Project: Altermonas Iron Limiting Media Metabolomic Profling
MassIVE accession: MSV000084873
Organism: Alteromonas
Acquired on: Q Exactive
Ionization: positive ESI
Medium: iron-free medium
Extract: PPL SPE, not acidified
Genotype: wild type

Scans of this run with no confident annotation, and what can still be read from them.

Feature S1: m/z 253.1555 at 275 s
strong (>30%): 181.1336 [C10H17N2O+] 209.1649 [C12H21N2O+] 253.1549 [precursor]
medium (5-30%): 139.0866 [C7H11N2O+] 165.1024 [C9H13N2O+] 180.1258 [C10H16N2O+•] 207.1496 [C12H19N2O+] 212.1476 235.1444 [C13H19N2O2+]
weak (<5%): 86.0970 [C5H12N+] 87.1003 137.0710 [C7H9N2O+] 138.0789 139.0505 166.1102 167.1178 [C9H15N2O+] 179.1545 [C11H19N2+] 208.1163 211.1443 [C11H19N2O2+]
Ion formula probably C13H21N2O3+. A better scan would help confirm this. (p = 0.88)

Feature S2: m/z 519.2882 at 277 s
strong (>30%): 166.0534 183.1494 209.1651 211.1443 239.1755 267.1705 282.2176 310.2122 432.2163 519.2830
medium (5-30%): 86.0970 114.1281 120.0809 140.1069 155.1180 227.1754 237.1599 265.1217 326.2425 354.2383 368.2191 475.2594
Small ions: 155.1180 C8H15N2O+, 140.1069 C8H14NO+, 120.0809 C8H10N+, 114.1281 C7H16N+, 86.0970 C5H12N+. Formula: undetermined. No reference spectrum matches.

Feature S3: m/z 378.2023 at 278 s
strong (>30%): 120.0811 [C8H10N+]
medium (5-30%): 86.0970 [C5H12N+] 150.0915 [C9H12NO+] 177.0885 202.0859 [C12H12NO2+] 208.1019 247.1077 [C13H15N2O3+] 251.1369 265.1160 279.1703 [C15H23N2O3+] 333.1827 [C18H25N2O4+] 361.1765 [C19H25N2O5+] 378.2001 [precursor]
weak (<5%): 100.0398 140.1068 168.1023 169.0765 178.0923 207.0989 219.1123 [C12H15N2O2+] 230.0809
C19H28N3O5+; most likely C19H27N3O5 as [M+H]+. No structure assigned. A better scan would help confirm this. (p = 0.89)

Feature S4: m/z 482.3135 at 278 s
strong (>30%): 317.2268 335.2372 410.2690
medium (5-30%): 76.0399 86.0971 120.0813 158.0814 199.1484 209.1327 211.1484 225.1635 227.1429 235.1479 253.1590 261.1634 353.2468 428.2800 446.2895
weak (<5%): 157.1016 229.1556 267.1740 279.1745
Small ions: 158.0814 C7H12NO3+, 120.0813 C8H10N+, 86.0971 C5H12N+, 76.0399 C2H6NO2+. Candidate ion formulas, none certain: C26H44NO7+, score 0.14. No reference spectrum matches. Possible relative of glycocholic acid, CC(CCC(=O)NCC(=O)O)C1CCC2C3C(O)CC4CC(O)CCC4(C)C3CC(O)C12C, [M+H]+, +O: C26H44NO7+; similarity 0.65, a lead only.

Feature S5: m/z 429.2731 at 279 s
strong (>30%): 219.1340 [C9H19N2O4+] 271.1652 [C13H23N2O4+] 285.1809 [C14H25N2O4+]
medium (5-30%): 86.0970 [C5H12N+] 98.0969 [C6H12N+] 118.0866 [C5H12NO2+] 126.0915 [C7H12NO+] 144.1020 [C7H14NO2+] 155.1179 [C8H15N2O+] 173.1286 [C8H17N2O2+] 183.1492 [C10H19N2O+] 199.1078 [C9H15N2O3+] 201.1234 [C9H17N2O3+] 225.1598 [C12H21N2O2+] 239.1755 [C13H23N2O2+] 270.1812 [C13H24N3O3+]
weak (<5%): 86.0606 [C4H8NO+] 140.1071 [C8H14NO+] 175.1080 195.1493 [C11H19N2O+] 211.1440 253.1552 [C13H21N2O3+]
Ion formula probably C20H37N4O6+. A better scan would help confirm this. (p = 0.64)

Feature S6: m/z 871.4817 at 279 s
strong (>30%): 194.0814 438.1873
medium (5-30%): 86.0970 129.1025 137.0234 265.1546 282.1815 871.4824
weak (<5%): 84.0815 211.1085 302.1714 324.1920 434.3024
Small ions: 129.1025 C6H13N2O+, 86.0970 C5H12N+. Formula: undetermined. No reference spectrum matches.

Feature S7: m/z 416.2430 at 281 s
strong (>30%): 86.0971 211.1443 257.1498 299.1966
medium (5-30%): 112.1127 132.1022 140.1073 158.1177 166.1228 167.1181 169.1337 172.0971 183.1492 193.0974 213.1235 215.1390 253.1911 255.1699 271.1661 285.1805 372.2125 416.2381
Small ions: 172.0971 C8H14NO3+, 169.1337 C9H17N2O+, 167.1181 C9H15N2O+, 166.1228 C10H16NO+, 158.1177 C8H16NO2+, 140.1073 C8H14NO+, 132.1022 C6H14NO2+, 112.1127 C7H14N+, 86.0971 C5H12N+. Formula: undetermined. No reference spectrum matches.

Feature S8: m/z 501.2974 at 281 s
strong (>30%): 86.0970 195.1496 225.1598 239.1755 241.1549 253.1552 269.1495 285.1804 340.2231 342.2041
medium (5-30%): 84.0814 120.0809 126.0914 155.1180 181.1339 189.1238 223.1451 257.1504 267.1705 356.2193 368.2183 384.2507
Small ions: 155.1180 C8H15N2O+, 126.0914 C7H12NO+, 120.0809 C8H10N+, 86.0970 C5H12N+, 84.0814 C5H10N+. Candidate ion formulas, none certain: C28H41N2O6+, score 0.16. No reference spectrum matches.

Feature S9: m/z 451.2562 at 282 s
strong (>30%): 207.1131 [C11H15N2O2+] 235.1080 [C12H15N2O3+] 306.1819 [C16H24N3O3+] 451.2555 [precursor]
medium (5-30%): 86.0971 [C5H12N+] 120.0813 [C8H10N+] 153.0999 167.1179 [C9H15N2O+] 179.1180 [C10H15N2O+] 181.1334 [C10H17N2O+] 194.0812 [C10H12NO3+] 209.1291 [C11H17N2O2+] 221.1275 257.1503 [C12H21N2O4+] 258.1535 264.1698 291.1322 292.1376 334.1755 [C17H24N3O4+] 338.1695 352.1859 [C17H26N3O5+] 407.2281 [C20H31N4O5+]
Ion formula probably C22H35N4O6+. This spectrum alone may not be enough to confirm it. (p = 0.63).
Ranked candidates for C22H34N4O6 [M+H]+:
  CC(C)C(NC(=O)C(N)CO)C(=O)NC(C(=O)NC(Cc1ccccc1)C(=O)O)C(C)C (in silico) 0.12
  none of these 0.88

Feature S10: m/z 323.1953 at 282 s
strong (>30%): 210.1102 [C9H17NNaO3+] 323.1942 [precursor]
medium (5-30%): 154.0840 [C6H13NNaO2+] 224.1645 [C13H22NO2+]
weak (<5%): 86.0970 [C5H12N+] 120.0810 [C8H10N+] 140.0705 [C7H10NO2+] 166.0864 168.1020 [C9H14NO2+] 206.1301 224.1288 277.1910
Ion formula probably C15H28N2NaO4+. (p = 0.59)

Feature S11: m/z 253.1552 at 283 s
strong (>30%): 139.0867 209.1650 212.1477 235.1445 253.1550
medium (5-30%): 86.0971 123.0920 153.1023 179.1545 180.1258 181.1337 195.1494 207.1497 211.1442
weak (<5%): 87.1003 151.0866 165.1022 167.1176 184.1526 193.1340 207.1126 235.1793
Precursor loses H2O to 235.1445, CO2 to 209.1650, CH2O2 to 207.1497, C2H2O3 to 179.1545. Small ions: 153.1023 C8H13N2O+, 139.0867 C7H11N2O+, 123.0920 C7H11N2+, 86.0971 C5H12N+. Formula: undetermined. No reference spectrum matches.

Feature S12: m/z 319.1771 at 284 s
strong (>30%): 192.1134 [C10H14N3O+] 220.1086 [C11H14N3O2+] 273.1713 [C15H21N4O+] 319.1771 [precursor]
medium (5-30%): 86.0970 [C5H12N+] 117.0703 [C9H9+] 126.0914 [C7H12NO+] 137.0235 [C7H5O3+] 173.0600 [C11H9O2+] 174.1028 [C10H12N3+] 255.1609 [C15H19N4+] 273.1352 [C14H17N4O2+] 275.1868 [C15H23N4O+]
weak (<5%): 132.1019 [C6H14NO2+] 178.0840 178.0999 188.0708 [C11H10NO2+] 205.0730 [C9H9N4O2+] 206.0935 [C10H12N3O2+] 246.1108 260.1252 278.1351
C16H23N4O3+; most likely C16H22N4O3 as [M+H]+. No structure assigned. (p = 0.77)

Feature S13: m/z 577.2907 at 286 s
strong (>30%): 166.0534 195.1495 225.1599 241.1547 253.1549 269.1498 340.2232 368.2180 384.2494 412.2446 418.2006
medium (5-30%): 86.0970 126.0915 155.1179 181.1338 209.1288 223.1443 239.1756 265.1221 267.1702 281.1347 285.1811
Small ions: 155.1179 C8H15N2O+, 126.0915 C7H12NO+, 86.0970 C5H12N+. Formula: undetermined. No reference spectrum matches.

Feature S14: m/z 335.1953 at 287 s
strong (>30%): 222.1102 [C10H17NNaO3+] 335.1952 [precursor]
medium (5-30%): 120.0811 [C8H10N+] 150.0916 [C9H12NO+] 206.1542 [C13H20NO+] 208.1084 222.0757 289.1653 [C15H24NNaO3+•]
weak (<5%): 86.0971 [C5H12N+] 90.0558 105.0341 [C7H5O+] 118.0864 [C5H12NO2+] 142.0868 166.0866 [C9H12NO2+] 204.0999 [C10H15NNaO2+] 218.1167 236.0889 [C10H15NNaO4+] 236.1048 236.1271 [C11H19NNaO3+] 289.1933
Ion formula probably C16H28N2NaO4+. (p = 0.61)

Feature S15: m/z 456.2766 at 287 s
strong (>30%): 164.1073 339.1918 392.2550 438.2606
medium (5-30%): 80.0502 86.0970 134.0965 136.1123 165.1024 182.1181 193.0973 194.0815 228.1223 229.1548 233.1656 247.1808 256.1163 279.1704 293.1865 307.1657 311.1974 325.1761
Small ions: 165.1024 C9H13N2O+, 164.1073 C10H14NO+, 136.1123 C9H14N+, 134.0965 C9H12N+, 86.0970 C5H12N+, 80.0502 C5H6N+. Formula: undetermined. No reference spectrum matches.

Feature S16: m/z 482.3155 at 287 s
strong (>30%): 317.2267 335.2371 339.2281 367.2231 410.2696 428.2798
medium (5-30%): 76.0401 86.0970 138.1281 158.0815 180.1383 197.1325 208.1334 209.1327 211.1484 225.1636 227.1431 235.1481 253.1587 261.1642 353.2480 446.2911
Small ions: 158.0815 C7H12NO3+, 138.1281 C9H16N+, 86.0970 C5H12N+. Formula: undetermined. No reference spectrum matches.

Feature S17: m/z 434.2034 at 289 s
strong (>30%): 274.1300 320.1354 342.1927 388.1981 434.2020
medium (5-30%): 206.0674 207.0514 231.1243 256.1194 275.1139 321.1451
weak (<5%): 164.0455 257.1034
Precursor loses CH2O2 to 388.1981. Formula: undetermined. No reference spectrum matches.

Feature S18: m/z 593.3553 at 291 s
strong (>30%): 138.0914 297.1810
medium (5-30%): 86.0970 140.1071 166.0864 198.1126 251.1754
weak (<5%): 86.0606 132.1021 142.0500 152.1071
Possibly a dimer of the ion at 297.1810. Candidate ion formulas, none certain: C30H49N4O8+, score 0.54. Top candidate: [M+H]+ of C30H48N4O8. Under C30H49N4O8+: fragments: 297.1810 C15H25N2O4+, 251.1754 C14H23N2O2+, 198.1126 C10H16NO3+, 166.0864 C9H12NO2+, 152.1071 C9H14NO+, 140.1071 C8H14NO+, 138.0914 C8H12NO+, 132.1021 C6H14NO2+, 86.0970 C5H12N+, 86.0606 C4H8NO+. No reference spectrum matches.

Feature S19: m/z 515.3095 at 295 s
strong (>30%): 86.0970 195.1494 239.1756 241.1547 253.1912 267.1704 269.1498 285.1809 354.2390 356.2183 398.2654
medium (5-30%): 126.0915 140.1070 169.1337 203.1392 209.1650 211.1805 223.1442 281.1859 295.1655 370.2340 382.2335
Small ions: 169.1337 C9H17N2O+, 140.1070 C8H14NO+, 126.0915 C7H12NO+, 86.0970 C5H12N+. Formula: undetermined. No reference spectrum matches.

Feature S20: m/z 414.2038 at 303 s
strong (>30%): 193.1338 [C11H17N2O+] 221.1286 [C12H17N2O2+] 227.1180 [C14H15N2O+] 255.1129 [C15H15N2O2+]
medium (5-30%): 86.0971 [C5H12N+] 91.0548 [C7H7+] 120.0811 [C8H10N+] 156.1385 [C9H18NO+] 249.1235 [C13H17N2O3+] 283.1078 [C16H15N2O3+] 368.1974 [C21H26N3O3+] 414.2086
weak (<5%): 98.0605 [C5H8NO+] 130.0653 144.0808 184.1335 231.1705
C22H28N3O5+; most likely C22H27N3O5 as [M+H]+. No structure assigned. (p = 0.74)

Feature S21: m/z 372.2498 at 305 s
strong (>30%): 285.1809 [C14H25N2O4+]
medium (5-30%): 86.0970 [C5H12N+] 126.0915 [C7H12NO+] 158.1176 [C8H16NO2+] 169.1336 [C9H17N2O+] 239.1755 [C13H23N2O2+] 241.1546 [C12H21N2O3+] 372.2494 [precursor]
weak (<5%): 195.1494 211.1805 [C12H23N2O+] 213.1599 [C11H21N2O2+]
Ion formula probably C18H34N3O5+. A better scan would help confirm this. (p = 0.78)

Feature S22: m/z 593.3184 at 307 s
strong (>30%): 239.1758 [C13H23N2O2+] 285.1813 [C14H25N2O4+]
medium (5-30%): 86.0972 [C5H12N+] 98.0969 [C6H12N+] 120.0810 [C8H10N+] 140.1074 [C8H14NO+] 155.1182 [C8H15N2O+] 182.0812 [C9H12NO3+] 195.1495 [C11H19N2O+] 201.1240 [C9H17N2O3+] 223.1447 [C12H19N2O2+] 225.1601 [C12H21N2O2+] 241.1557 [C12H21N2O3+] 253.1555 [C13H21N2O3+] 255.1707 [C13H23N2O3+] 267.1699 [C14H23N2O3+] 269.1496 [C13H21N2O4+] 271.1653 [C13H23N2O4+] 340.2239 [C17H30N3O4+] 368.2185 [C18H30N3O5+] 384.2504 [C19H34N3O5+] 412.2437 [C20H34N3O6+]
Ion formula probably C29H45N4O9+. (p = 0.77)
